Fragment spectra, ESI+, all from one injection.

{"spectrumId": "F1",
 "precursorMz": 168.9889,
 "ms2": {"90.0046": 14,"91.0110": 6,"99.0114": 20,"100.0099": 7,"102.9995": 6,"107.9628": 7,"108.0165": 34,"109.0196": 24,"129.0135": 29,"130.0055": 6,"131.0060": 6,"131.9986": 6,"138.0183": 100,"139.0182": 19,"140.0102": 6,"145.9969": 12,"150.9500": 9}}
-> Reads as magnesium adduct ion (MgC6H6O2Cl+). tR 1.0 min.

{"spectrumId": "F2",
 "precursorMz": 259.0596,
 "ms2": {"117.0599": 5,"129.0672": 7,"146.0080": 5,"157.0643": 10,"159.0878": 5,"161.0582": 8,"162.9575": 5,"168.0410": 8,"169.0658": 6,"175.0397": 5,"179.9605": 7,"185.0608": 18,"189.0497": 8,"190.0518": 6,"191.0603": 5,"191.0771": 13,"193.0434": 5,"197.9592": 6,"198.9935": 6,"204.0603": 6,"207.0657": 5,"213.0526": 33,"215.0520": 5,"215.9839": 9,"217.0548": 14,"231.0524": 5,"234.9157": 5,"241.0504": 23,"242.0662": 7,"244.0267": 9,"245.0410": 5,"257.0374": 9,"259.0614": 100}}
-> Ion formula C14H11O5+; adduct and structure open. tR 3.2 min.

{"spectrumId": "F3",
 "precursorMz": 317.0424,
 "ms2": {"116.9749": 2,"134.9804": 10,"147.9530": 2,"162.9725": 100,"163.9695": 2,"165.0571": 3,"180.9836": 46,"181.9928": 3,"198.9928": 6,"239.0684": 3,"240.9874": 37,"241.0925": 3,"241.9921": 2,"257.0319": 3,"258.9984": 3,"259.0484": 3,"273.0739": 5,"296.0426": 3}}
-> Likely inorganic or metal-containing ion. tR 3.6 min.

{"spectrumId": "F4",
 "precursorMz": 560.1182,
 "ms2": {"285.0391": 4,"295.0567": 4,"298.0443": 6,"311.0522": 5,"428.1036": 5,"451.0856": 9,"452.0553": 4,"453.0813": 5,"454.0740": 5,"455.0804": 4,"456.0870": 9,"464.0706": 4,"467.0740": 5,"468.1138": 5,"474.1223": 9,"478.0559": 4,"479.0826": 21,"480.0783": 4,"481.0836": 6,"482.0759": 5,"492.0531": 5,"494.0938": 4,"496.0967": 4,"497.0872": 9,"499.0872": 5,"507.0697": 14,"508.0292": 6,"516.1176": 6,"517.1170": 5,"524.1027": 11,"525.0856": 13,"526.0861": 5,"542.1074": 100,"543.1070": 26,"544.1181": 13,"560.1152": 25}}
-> Mass differences fit H2O to 542.1074, H2O + NH3 to 525.0856. Tentative formulas, best first: C21H23FN3O14+ (score 0.23, explains 91%). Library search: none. tR 3.9 min.

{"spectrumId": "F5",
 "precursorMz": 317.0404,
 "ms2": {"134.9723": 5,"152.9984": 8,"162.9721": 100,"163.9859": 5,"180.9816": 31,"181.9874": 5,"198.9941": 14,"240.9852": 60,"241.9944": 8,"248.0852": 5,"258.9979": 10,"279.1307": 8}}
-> Likely inorganic or metal-containing ion. tR 4.1 min.

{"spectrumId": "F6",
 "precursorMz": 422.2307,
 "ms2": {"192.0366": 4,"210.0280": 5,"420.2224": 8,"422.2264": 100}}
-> Ion formula C24H33NNaO4+; adduct and structure open. Another ion of the same compound would help confirm this. tR 7.0 min.

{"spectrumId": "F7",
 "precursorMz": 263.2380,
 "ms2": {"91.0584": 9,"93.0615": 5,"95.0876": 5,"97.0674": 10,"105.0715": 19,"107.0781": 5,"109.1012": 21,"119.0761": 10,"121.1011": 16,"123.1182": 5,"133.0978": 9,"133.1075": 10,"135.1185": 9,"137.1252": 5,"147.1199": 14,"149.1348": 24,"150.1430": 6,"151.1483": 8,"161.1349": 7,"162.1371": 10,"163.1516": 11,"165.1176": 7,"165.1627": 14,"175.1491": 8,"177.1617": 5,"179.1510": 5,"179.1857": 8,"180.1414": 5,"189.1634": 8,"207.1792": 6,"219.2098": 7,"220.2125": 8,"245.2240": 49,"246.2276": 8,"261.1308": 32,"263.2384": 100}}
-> Ion formula C18H31O+; adduct and structure open. Possibly formed in the source. tR 7.9 min.

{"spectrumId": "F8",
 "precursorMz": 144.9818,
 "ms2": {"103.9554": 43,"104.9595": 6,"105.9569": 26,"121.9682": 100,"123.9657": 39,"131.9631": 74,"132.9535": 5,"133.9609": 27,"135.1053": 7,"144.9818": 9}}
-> Likely inorganic or metal-containing ion. tR 8.5 min.

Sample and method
Source given for the study: Fungi
Instrument: maXis
Study design: A collection of fungal isolates from varied environments profiled by LC-MS on a maXis instrument for the GNPS platform.
This injection: method: maXis
Dataset: Fungi Collection
